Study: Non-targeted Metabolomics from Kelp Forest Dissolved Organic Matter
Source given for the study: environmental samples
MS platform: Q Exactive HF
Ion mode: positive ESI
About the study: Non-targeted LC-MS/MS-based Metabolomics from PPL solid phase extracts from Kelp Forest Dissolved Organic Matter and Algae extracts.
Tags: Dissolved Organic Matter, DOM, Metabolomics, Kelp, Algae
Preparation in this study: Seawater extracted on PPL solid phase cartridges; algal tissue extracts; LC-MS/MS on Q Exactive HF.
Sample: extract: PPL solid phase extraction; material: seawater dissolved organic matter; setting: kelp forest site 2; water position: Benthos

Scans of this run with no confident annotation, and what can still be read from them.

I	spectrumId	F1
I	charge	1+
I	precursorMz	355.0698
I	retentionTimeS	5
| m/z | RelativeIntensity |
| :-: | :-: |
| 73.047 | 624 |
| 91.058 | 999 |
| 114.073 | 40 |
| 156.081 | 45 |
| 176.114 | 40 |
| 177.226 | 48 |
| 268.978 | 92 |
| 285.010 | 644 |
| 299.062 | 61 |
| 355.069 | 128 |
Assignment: Reads as siloxane background ion. (p = 0.95)

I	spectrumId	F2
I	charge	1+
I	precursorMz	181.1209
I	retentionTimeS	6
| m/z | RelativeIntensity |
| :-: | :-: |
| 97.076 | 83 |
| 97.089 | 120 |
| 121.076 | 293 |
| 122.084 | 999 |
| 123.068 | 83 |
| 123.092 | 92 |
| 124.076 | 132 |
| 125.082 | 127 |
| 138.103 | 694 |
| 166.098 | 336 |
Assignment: Fragments with one fitting formula: 166.098 C8H12N3O+, 138.103 C7H12N3+, 125.082 C5H9N4+, 124.076 C7H10NO+, 123.092 C7H11N2+, 121.076 C7H9N2+.

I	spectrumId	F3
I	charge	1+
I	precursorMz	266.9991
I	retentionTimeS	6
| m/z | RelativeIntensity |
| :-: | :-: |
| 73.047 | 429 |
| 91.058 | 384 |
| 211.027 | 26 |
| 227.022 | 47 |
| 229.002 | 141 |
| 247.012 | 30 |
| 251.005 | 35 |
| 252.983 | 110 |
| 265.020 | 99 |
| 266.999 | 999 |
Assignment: Reads as metal adduct ion. (p = 0.59)

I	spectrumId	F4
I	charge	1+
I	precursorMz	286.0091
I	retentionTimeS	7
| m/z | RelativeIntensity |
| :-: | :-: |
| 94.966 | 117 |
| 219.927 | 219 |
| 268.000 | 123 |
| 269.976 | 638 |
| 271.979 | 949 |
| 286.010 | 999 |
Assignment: Reads as inorganic or metal-containing ion. (p = 0.80)

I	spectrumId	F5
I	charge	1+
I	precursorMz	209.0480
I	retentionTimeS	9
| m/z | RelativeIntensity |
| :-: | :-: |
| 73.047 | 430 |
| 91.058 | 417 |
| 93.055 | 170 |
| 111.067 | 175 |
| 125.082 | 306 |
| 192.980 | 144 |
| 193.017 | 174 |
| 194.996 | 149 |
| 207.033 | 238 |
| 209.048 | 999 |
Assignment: Reads as metal adduct ion. (p = 0.97)

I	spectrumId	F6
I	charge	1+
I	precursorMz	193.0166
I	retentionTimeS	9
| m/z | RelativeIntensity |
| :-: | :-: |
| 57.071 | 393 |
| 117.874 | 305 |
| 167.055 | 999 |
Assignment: Reads as siloxane background ion. (p = 0.95)

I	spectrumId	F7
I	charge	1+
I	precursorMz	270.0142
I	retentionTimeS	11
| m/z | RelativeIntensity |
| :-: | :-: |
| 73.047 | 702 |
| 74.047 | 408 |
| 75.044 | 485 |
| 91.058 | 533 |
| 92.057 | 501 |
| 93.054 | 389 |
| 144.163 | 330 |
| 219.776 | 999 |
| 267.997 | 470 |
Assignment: Reads as siloxane background ion. A better scan would help confirm this. (p = 0.93)

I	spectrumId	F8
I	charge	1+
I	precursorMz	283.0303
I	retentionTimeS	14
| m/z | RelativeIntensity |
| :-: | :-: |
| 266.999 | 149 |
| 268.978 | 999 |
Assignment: Reads as inorganic or metal-containing ion. (p = 0.80)
